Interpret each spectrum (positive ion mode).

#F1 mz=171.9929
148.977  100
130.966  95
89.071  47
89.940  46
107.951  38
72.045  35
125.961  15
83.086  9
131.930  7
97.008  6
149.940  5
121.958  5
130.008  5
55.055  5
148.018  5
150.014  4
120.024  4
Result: Likely inorganic or metal-containing ion. Retention 3.3 min.

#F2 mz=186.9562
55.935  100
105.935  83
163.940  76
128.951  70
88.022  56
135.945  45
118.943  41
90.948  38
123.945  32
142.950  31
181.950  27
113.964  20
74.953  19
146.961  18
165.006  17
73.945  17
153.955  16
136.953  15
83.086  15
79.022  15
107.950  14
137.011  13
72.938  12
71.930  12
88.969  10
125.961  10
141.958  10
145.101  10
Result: Likely inorganic or metal-containing ion. Retention 3.3 min.

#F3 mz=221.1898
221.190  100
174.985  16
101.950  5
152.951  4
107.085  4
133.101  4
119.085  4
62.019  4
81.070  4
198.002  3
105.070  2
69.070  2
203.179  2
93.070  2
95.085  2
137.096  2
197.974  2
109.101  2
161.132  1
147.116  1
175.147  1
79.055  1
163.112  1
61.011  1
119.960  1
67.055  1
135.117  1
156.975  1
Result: Small ions: 163.112 C11H15O+, 137.096 C9H13O+, 119.085 C9H11+, 109.101 C8H13+, 107.085 C8H11+, 105.070 C8H9+, 95.085 C7H11+, 93.070 C7H9+, 81.070 C6H9+, 79.055 C6H7+, 69.070 C5H9+, 67.055 C5H7+. Formula: undetermined. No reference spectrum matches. Retention 3.3 min.

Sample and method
Sample origin: Euphorbiaceae
MS platform: Q-Exactive Plus
Preparation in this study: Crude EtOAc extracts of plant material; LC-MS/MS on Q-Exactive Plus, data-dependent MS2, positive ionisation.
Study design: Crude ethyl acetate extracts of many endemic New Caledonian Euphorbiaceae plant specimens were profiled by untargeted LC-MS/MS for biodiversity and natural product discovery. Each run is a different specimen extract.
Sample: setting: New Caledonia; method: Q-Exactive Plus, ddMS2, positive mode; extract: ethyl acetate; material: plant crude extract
Project: New Caledonian Euphorbiaceae part2
